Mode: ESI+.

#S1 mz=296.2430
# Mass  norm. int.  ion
251.1855  100  C12H27O5+
117.0914  98  C6H13O2+
175.1332  28
233.1756  7  C12H25O4+
90.9773  7
99.0810  6  C6H11O+
115.0756  5  C6H11O2+
135.1021  5  C6H15O3+
81.0707  4  C6H9+
95.0864  3
101.0971  3
235.0923  3
80.0534  2
Best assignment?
Tentatively CCOCC(C)OCC(C)OCC(C)OCC(C)O (C14H30O5, [M+NH4]+). Estimated probability 0.62. RT = 4.0 min.
Possible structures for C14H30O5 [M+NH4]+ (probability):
  CCOCC(C)OCC(C)OCC(C)OCC(C)O, p=62%
  2-[2-[2-(2-ethoxypropoxy)propoxy]propoxy]propan-1-ol, CCOC(C)COC(C)COC(C)COC(C)CO, p=6%
  other, p=32%

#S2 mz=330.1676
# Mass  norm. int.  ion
289.1411  100  C15H22NaO4+
90.9772  20
220.9345  10
307.1520  6
288.9236  3
What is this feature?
Best ion formula, uncertain: C17H25NNaO4+. Another ion of the same compound would help confirm this. Estimated probability 0.86. RT = 3.7 min

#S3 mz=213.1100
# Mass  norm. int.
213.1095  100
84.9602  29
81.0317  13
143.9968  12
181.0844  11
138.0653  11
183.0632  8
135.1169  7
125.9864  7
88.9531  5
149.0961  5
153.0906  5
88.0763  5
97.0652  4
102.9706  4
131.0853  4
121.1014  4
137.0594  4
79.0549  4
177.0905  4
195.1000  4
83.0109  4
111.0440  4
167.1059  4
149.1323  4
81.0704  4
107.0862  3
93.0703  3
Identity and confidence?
Best ion formula, uncertain: C9H18NaO4+. The call may need more than this one scan. RT = 3.5 min

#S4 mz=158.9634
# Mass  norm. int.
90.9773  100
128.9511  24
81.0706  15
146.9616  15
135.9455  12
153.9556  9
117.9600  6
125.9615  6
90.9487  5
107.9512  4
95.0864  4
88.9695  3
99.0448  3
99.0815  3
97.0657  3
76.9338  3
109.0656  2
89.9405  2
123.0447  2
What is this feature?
Reads as inorganic or metal-containing ion. Estimated probability 0.80. RT = 4.0 min

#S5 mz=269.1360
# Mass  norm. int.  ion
269.1360  100  precursor
181.0837  67  C8H14NaO3+
123.0419  38  C5H8NaO2+
132.9872  10
90.9772  7
173.1327  4
204.9568  4
135.1174  3  C10H15+
83.0864  3  C6H11+
138.0656  3
95.0857  3  C7H11+
137.0568  3  C6H10NaO2+
132.9417  3
135.0029  3
95.0491  3
123.0813  3
122.0970  2
Annotation?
Best ion formula, uncertain: C12H22NaO5+. Estimated probability 0.67. RT = 3.5 min

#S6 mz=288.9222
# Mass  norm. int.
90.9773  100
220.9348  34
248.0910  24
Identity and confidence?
Reads as inorganic or metal-containing ion. A better scan would help confirm this. Estimated probability 0.78. RT = 3.6 min

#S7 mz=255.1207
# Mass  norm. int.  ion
255.1206  100  precursor
237.1100  54  C11H18NaO4+
197.0788  39  C8H14NaO4+
179.0681  19  C8H12NaO3+
219.0999  3
98.9761  3
181.0839  3  C8H14NaO3+
109.1014  3  C8H13+
81.0705  3  C6H9+
213.9233  3
139.0366  2  C5H8NaO3+
237.1469  2
158.9967  2
219.1392  2
95.0862  2
121.1013  2
111.0446  2
125.0969  2
177.0074  2
107.0859  2
93.0706  2
153.0909  2
201.9227  2
195.1374  2
123.0420  2
121.0641  1
145.1019  1
105.0707  1
Which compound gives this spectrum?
Ion C11H20NaO5+, likely [M+Na]+ of C11H20O5; structure open. Estimated probability 0.87. RT = 3.8 min

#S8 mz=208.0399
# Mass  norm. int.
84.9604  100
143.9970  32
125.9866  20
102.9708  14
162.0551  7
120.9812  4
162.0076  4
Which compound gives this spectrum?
Likely calcium adduct ion: CaC7H10N3O2+. Estimated probability 0.80. RT = 3.9 min

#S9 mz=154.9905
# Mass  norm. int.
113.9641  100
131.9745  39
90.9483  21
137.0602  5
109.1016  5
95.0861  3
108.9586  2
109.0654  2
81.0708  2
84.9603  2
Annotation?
Likely iron adduct ion: FeC4H7N2O+. Estimated probability 0.92. RT = 3.6 min

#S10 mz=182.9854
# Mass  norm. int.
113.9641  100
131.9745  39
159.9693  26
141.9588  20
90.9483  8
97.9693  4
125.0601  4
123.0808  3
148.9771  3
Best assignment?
Reads as inorganic or metal-containing ion. Estimated probability 0.80. RT = 3.7 min

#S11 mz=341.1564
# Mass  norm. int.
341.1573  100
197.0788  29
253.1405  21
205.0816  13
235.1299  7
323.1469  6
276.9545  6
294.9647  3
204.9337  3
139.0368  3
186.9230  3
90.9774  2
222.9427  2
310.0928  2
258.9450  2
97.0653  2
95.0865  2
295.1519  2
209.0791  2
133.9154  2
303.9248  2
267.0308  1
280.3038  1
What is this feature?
Best ion formula, uncertain: C15H26NaO7+. RT = 3.8 min

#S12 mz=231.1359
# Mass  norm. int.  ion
105.0704  100
231.1355  88  precursor
139.0729  22
127.0729  7
86.0972  4  C5H12N+
157.1015  2
97.0652  2
Annotation?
Tentatively 2-N-[(2-methylphenyl)methyl]-1,3,5-triazine-2,4,6-triamine, Cc1ccccc1CNc1nc(N)nc(N)n1 (C11H14N6, [M+H]+). Likely class: Benzene and substituted derivatives. Estimated probability 0.50. RT = 3.9 min.
Possible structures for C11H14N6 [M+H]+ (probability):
  2-N-[(2-methylphenyl)methyl]-1,3,5-triazine-2,4,6-triamine, Cc1ccccc1CNc1nc(N)nc(N)n1, p=50%
  2-N-[(4-methylphenyl)methyl]-1,3,5-triazine-2,4,6-triamine, Cc1ccc(CNc2nc(N)nc(N)n2)cc1, p=4%
  other, p=46%

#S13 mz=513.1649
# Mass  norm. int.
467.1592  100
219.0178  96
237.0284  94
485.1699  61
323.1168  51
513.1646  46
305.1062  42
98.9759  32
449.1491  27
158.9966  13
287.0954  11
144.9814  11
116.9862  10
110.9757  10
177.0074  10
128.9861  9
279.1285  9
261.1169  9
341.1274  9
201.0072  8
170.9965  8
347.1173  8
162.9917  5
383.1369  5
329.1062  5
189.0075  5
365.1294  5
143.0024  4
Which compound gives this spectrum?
Mass differences fit CO to 485.1699, CH2O2 to 467.1592, CH2O2 + H2O to 449.1491. Formula: undetermined. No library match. RT = 3.7 min

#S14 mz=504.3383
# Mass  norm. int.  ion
89.0604  100  C4H9O2+
133.0862  83  C6H13O3+
459.2802  34  C20H43O11+
177.1124  30  C8H17O4+
504.3385  23  precursor
221.1381  8  C10H21O5+
87.0446  6  C4H7O2+
415.2534  5
131.0709  4
327.2026  3
107.0707  3
371.2236  3
283.1750  3
469.2098  2
340.9245  2
387.8727  2
242.9755  2
What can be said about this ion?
Tentatively CCOCCOCCOCCOCCOCCOCCOCCOCCOCCOCCO (C22H46O11, [M+NH4]+). Likely class: Organooxygen compounds. Estimated probability 0.64. RT = 3.7 min.
Possible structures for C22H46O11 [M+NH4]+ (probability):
  CCOCCOCCOCCOCCOCCOCCOCCOCCOCCOCCO, p=64%
  OCCOCCOCCOCCOCCCCOCCOCCOCCOCCOCCO, p=3%
  other, p=33%

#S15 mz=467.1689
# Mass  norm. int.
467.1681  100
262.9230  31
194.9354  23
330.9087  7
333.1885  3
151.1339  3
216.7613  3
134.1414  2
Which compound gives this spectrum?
Ion formula C21H32KO9+; adduct and structure open. Another ion of the same compound would help confirm this. RT = 3.6 min

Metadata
Organism: Mus musculus
Mass spectrometer: Q Exactive
Study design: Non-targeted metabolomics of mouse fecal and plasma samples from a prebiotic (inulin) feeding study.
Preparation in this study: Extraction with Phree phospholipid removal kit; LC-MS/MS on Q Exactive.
This injection: extract: Phree phospholipid removal kit; treatment: inulin prebiotic
Data set: Plasma and Fecal Samples
